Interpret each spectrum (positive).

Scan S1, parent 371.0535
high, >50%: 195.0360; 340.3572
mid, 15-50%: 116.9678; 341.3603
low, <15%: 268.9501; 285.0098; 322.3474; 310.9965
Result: Reads as metal adduct ion. A better scan would help confirm this. Observed at 30.8 min.

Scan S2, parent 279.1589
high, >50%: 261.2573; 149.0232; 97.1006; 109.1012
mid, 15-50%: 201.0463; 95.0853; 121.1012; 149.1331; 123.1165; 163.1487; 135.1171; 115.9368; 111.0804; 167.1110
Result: C16H23O4+; most likely C16H22O4 as [M+H]+. No structure assigned. Likely class: Benzene and substituted derivatives. Observed at 31.2 min.
Fragment ions: m/z 95.0853 C7H11+ (C9H12O4 lost); m/z 97.1006 C7H13+ (C9H10O4 lost); m/z 109.1012 C8H13+ (C8H10O4 lost); m/z 111.0804 C7H11O+ (C9H12O3 lost); m/z 121.1012 C9H13+ (C7H10O4 lost); m/z 123.1165 C9H15+ (C7H8O4 lost); m/z 135.1171 C10H15+ (C6H8O4 lost); m/z 149.0232 C8H5O3+ (C8H18O lost); m/z 149.1331 C11H17+ (C5H6O4 lost); m/z 163.1487 C12H19+ (C4H4O4 lost)
Possible structures for C16H22O4 [M+H]+ (probability): 30% Dibutyl phthalate, CCCCOC(=O)c1ccccc1C(=O)OCCCC; 12% Diisobutyl phthalate, CC(C)COC(=O)c1ccccc1C(=O)OCC(C)C; 7% Dibutyl terephthalate, CCCCOC(=O)c1ccc(C(=O)OCCCC)cc1; 5% Di-tert-butyl phthalate, CC(C)(C)OC(=O)c1ccccc1C(=O)OC(C)(C)C; 46% something else

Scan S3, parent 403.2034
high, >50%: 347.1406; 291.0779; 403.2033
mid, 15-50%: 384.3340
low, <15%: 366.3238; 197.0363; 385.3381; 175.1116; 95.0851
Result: Ion formula probably C23H32O4P+. Observed at 31.4 min.
Fragment ions: m/z 95.0851 C7H11+; m/z 175.1116 C12H15O+; m/z 197.0363 C9H10O3P+; m/z 291.0779 C15H16O4P+ (C8H16 lost); m/z 347.1406 C19H24O4P+ (C4H8 lost); m/z 403.2033 precursor
Possible structures for C23H31O4P [M+H]+ (probability): 25% Cc1cc2c(c(C(C)(C)C)c1)OP(=O)(O)Oc1c(cc(C)cc1C(C)(C)C)C2; 75% something else

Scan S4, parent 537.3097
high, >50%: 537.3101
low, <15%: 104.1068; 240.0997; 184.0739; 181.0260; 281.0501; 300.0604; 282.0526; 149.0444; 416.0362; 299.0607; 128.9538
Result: Small ions: 149.0444 C5H9O5+, 104.1068 C5H14NO+. Possible markers: 104.1068 (choline). No formula scored well. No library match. Observed at 31.4 min.

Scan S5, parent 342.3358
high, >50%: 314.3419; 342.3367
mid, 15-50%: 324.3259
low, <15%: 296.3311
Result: C21H44NO2+; most likely C21H43NO2 as [M+H]+. No structure assigned. Observed at 31.6 min.
Fragment ions: m/z 296.3311 C20H42N+ (CH2O2 lost); m/z 314.3419 C20H44NO+ (CO lost); m/z 324.3259 C21H42NO+ (H2O lost); m/z 342.3367 precursor

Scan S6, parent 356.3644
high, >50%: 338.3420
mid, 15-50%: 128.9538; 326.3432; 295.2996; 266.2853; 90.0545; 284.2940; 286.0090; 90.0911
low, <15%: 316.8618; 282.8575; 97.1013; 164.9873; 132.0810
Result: Small ions: 132.0810 C9H10N+, 97.1013 C7H13+, 90.0911 C4H12NO+, 90.0545 C3H8NO2+. No formula scored well. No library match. Observed at 31.7 min.

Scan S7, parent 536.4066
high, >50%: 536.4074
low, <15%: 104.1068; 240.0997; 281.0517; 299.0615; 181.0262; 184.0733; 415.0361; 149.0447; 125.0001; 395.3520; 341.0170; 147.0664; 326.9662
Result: Small ions: 147.0664 C7H7N4+, 104.1068 C5H14NO+. Possible markers: 104.1068 (choline). No formula scored well. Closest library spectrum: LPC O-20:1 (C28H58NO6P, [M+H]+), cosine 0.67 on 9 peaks; too weak to name it. Observed at 31.7 min.

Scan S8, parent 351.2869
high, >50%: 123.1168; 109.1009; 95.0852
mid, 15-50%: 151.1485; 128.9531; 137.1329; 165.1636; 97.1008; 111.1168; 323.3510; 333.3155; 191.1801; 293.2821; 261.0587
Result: Ion formula probably C20H40NaO3+. Another ion of the same compound would help confirm this. Observed at 31.9 min.
Fragment ions: m/z 95.0852 C7H11+; m/z 97.1008 C7H13+; m/z 109.1009 C8H13+; m/z 111.1168 C8H15+; m/z 123.1168 C9H15+; m/z 137.1329 C10H17+; m/z 151.1485 C11H19+; m/z 165.1636 C12H21+ (C8H19NaO3 lost); m/z 191.1801 C14H23+ (C6H17NaO3 lost); m/z 293.2821 C18H38NaO+ (C2H2O2 lost)

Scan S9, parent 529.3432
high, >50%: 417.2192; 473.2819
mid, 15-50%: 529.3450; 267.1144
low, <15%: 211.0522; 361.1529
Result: Neutral losses: C4H8 to 473.2819. Formula candidates: C32H50O4P+, score 0.36. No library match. Observed at 32.0 min.

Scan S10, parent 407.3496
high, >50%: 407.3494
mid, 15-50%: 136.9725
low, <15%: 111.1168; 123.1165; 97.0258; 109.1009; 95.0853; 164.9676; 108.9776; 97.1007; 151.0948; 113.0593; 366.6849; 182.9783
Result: Small ions: 123.1165 C9H15+, 113.0593 C6H9O2+, 111.1168 C8H15+, 109.1009 C8H13+, 97.1007 C7H13+, 95.0853 C7H11+. No formula scored well. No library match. Observed at 32.1 min.

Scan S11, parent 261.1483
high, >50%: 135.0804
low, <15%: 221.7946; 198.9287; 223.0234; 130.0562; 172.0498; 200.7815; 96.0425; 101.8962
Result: Ion formula probably C16H21O3+. Observed at 32.2 min.
Fragment ions: m/z 135.0804 C9H11O+ (C7H10O2 lost)
Possible structures for C16H20O3 [M+H]+ (probability): 11% COc1ccc(CC2(C)C(=O)CCCC2=O)cc1C; 89% something else

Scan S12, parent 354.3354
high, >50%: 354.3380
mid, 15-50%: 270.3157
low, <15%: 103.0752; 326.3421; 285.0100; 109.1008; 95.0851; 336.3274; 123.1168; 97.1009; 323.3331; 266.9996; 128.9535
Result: Ion formula probably C22H44NO2+. The call may need more than this one scan. Observed at 32.7 min.
Fragment ions: m/z 95.0851 C7H11+; m/z 97.1009 C7H13+; m/z 103.0752 C5H11O2+; m/z 109.1008 C8H13+; m/z 123.1168 C9H15+; m/z 270.3157 C18H40N+ (C4H4O2 lost); m/z 326.3421 C21H44NO+ (CO lost); m/z 354.3380 precursor

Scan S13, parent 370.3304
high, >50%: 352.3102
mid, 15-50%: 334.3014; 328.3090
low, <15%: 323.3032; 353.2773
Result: The ion is C22H44NO3+. A better scan would help confirm this. Much of the strong signal is not assigned to this ion. Observed at 33.0 min.

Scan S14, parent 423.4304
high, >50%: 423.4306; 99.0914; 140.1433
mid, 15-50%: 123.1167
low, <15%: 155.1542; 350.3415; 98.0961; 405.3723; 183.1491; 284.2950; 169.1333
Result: [M+H]+ of C27H54N2O; a weak lead is N-(2,2,6,6-tetramethylpiperidin-4-yl)octadecanamide, CCCCCCCCCCCCCCCCCC(=O)NC1CC(C)(C)NC(C)(C)C1 or something close to it. Observed at 33.1 min.
Fragment ions: m/z 98.0961 C6H12N+; m/z 99.0914 C5H11N2+; m/z 123.1167 C9H15+; m/z 140.1433 C9H18N+; m/z 155.1542 C9H19N2+; m/z 169.1333 C9H17N2O+; m/z 183.1491 C10H19N2O+; m/z 284.2950 C18H38NO+ (C9H17N lost); m/z 350.3415 C23H44NO+ (C4H11N lost); m/z 423.4306 precursor
Possible structures for C27H54N2O [M+H]+ (probability): 65% N-(2,2,6,6-tetramethylpiperidin-4-yl)octadecanamide, CCCCCCCCCCCCCCCCCC(=O)NC1CC(C)(C)NC(C)(C)C1; 35% something else

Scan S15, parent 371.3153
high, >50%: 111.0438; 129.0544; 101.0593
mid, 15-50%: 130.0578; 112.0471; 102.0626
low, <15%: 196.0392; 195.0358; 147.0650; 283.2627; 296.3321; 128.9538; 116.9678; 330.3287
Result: [M+H]+ of C22H42O4; best candidate, uncertain: Di(2-ethylhexyl) adipate, CCCCC(CC)COC(=O)CCCCC(=O)OCC(CC)CCCC. Likely class: Fatty Acyls. Observed at 33.1 min.
Fragment ions: m/z 101.0593 C5H9O2+; m/z 111.0438 C6H7O2+; m/z 129.0544 C6H9O3+; m/z 147.0650 C6H11O4+; m/z 283.2627 C18H35O2+ (C4H8O2 lost)
Possible structures for C22H42O4 [M+H]+ (probability): 70% Di(2-ethylhexyl) adipate, CCCCC(CC)COC(=O)CCCCC(=O)OCC(CC)CCCC; 8% Dioctyl adipate, CCCCCCCCOC(=O)CCCCC(=O)OCCCCCCCC; 22% something else

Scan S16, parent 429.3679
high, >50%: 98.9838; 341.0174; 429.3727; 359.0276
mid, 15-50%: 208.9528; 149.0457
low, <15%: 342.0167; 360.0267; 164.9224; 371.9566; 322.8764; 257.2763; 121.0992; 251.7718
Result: Reads as siloxane background ion. Observed at 33.2 min.

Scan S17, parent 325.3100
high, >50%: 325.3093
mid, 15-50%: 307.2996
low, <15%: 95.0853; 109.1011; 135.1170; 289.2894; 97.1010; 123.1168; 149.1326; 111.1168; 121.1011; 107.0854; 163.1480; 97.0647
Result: C21H41O2+; most likely C21H40O2 as [M+H]+. No structure assigned. Likely class: Fatty Acyls. Observed at 33.5 min.
Fragment ions: m/z 95.0853 C7H11+; m/z 97.0647 C6H9O+; m/z 97.1010 C7H13+; m/z 107.0854 C8H11+; m/z 109.1011 C8H13+; m/z 111.1168 C8H15+; m/z 121.1011 C9H13+; m/z 123.1168 C9H15+; m/z 135.1170 C10H15+ (C11H26O2 lost); m/z 149.1326 C11H17+ (C10H24O2 lost); m/z 163.1480 C12H19+ (C9H22O2 lost); m/z 289.2894 C21H37+ (2 H2O lost); m/z 307.2996 C21H39O+ (H2O lost); m/z 325.3093 precursor

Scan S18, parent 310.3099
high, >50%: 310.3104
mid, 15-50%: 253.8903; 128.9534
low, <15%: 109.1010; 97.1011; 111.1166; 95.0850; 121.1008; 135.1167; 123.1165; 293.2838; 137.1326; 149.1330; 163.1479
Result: Ion formula probably C20H40NO+. Observed at 33.6 min.
Fragment ions: m/z 95.0850 C7H11+; m/z 97.1011 C7H13+; m/z 109.1010 C8H13+; m/z 111.1166 C8H15+ (C12H25NO lost); m/z 121.1008 C9H13+ (C11H27NO lost); m/z 123.1165 C9H15+ (C11H25NO lost); m/z 135.1167 C10H15+ (C10H25NO lost); m/z 137.1326 C10H17+ (C10H23NO lost); m/z 149.1330 C11H17+ (C9H23NO lost); m/z 163.1479 C12H19+ (C8H21NO lost); m/z 293.2838 C20H37O+ (NH3 lost); m/z 310.3104 precursor

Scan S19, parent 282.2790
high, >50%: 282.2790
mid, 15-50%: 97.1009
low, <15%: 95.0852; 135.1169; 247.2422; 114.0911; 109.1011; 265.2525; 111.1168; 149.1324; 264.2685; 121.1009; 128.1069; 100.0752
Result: Tentatively the lipid FA 18:1 amide (C18H35NO, [M+H]+). Observed at 33.7 min.
Fragment ions: m/z 95.0852 C7H11+ (C11H25NO lost); m/z 97.1009 C7H13+ (C11H23NO lost); m/z 100.0752 C5H10NO+ (C13H26 lost); m/z 109.1011 C8H13+ (C10H23NO lost); m/z 111.1168 C8H15+ (C10H21NO lost); m/z 114.0911 C6H12NO+ (C12H24 lost); m/z 121.1009 C9H13+ (C9H23NO lost); m/z 128.1069 C7H14NO+ (C11H22 lost); m/z 135.1169 C10H15+ (C8H21NO lost); m/z 149.1324 C11H17+ (C7H19NO lost); m/z 247.2422 C18H31+ (H2O + NH3 lost); m/z 264.2685 C18H34N+ (H2O lost); m/z 265.2525 C18H33O+ (NH3 lost); m/z 282.2790 precursor

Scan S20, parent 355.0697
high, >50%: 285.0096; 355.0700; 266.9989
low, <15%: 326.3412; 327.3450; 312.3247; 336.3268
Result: Reads as siloxane background ion. Observed at 33.8 min.

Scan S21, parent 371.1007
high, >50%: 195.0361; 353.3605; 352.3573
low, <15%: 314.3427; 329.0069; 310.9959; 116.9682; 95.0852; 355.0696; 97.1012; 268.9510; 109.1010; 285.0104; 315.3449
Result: Small ions: 109.1010 C8H13+, 97.1012 C7H13+, 95.0852 C7H11+. No formula scored well. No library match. Observed at 33.9 min.

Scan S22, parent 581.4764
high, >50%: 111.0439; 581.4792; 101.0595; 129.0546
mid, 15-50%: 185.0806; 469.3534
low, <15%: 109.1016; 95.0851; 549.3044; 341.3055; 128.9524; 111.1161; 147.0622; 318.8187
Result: Formula candidates: C35H65O6+, score 0.84. Top candidate: [M+H]+ of C35H64O6. Under C35H65O6+: peaks explained: 469.3534 C27H49O6+, 341.3055 C21H41O3+, 185.0806 C9H13O4+, 129.0546 C6H9O3+, 111.1161 C8H15+, 111.0439 C6H7O2+, 109.1016 C8H13+, 101.0595 C5H9O2+, 95.0851 C7H11+. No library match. Observed at 34.0 min.

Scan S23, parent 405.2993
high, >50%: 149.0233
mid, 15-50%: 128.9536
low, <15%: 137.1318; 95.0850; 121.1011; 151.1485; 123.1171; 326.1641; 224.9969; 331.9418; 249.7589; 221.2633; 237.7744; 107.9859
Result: Ion formula probably C25H41O4+. A better scan would help confirm this. Observed at 34.0 min.
Fragment ions: m/z 95.0850 C7H11+; m/z 121.1011 C9H13+; m/z 123.1171 C9H15+; m/z 137.1318 C10H17+; m/z 149.0233 C8H5O3+; m/z 151.1485 C11H19+

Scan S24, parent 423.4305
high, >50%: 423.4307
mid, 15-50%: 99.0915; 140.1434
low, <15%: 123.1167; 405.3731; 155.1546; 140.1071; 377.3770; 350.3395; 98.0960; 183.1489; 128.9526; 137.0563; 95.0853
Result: [M+H]+ of C27H54N2O; a weak lead is N-(2,2,6,6-tetramethylpiperidin-4-yl)octadecanamide, CCCCCCCCCCCCCCCCCC(=O)NC1CC(C)(C)NC(C)(C)C1 or something close to it. Observed at 34.1 min.
Fragment ions: m/z 95.0853 C7H11+; m/z 98.0960 C6H12N+; m/z 99.0915 C5H11N2+; m/z 123.1167 C9H15+; m/z 140.1071 C8H14NO+; m/z 140.1434 C9H18N+; m/z 155.1546 C9H19N2+; m/z 183.1489 C10H19N2O+; m/z 377.3770 C26H49O+ (CH6N2 lost); m/z 423.4307 precursor
Possible structures for C27H54N2O [M+H]+ (probability): 64% N-(2,2,6,6-tetramethylpiperidin-4-yl)octadecanamide, CCCCCCCCCCCCCCCCCC(=O)NC1CC(C)(C)NC(C)(C)C1; 36% something else

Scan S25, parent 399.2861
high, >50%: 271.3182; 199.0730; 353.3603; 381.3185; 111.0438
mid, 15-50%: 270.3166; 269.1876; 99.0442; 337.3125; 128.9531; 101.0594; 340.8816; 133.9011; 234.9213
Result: Small ions: 111.0438 C6H7O2+, 101.0594 C5H9O2+, 99.0442 C5H7O2+. No formula scored well. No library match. Observed at 34.6 min.

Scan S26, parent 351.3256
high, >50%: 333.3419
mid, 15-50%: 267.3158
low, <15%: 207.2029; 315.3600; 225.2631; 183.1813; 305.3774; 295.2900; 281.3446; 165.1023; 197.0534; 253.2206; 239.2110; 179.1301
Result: The ion is C23H43O2+. A better scan would help confirm this. Much of the strong signal is not assigned to this ion. Observed at 34.8 min.

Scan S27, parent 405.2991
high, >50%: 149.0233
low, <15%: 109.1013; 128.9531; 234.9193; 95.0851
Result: Ion formula probably C25H41O4+. Likely class: Benzene and substituted derivatives. Observed at 34.9 min.
Fragment ions: m/z 95.0851 C7H11+; m/z 109.1013 C8H13+; m/z 149.0233 C8H5O3+

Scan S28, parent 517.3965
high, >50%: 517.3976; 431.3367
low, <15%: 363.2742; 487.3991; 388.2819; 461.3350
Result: Formula candidates: C29H54N2NaO4+, score 0.19. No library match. Observed at 35.0 min.

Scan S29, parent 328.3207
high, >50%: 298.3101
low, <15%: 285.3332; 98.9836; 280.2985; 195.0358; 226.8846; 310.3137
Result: Ion formula probably C20H42NO2+. Observed at 35.3 min.
Fragment ions: m/z 280.2985 C19H38N+ (CH4O2 lost); m/z 298.3101 C19H40NO+ (CH2O lost)

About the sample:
Organism or sample type: Homo sapiens
Mass spectrometer: LTQ Orbitrap Velos
Method: lipidomics, positive mode
Treatment: MERS-CoV delta16 mutant infection
Time: 0 hours
Material: Calu-3 2B4 cells
Dataset: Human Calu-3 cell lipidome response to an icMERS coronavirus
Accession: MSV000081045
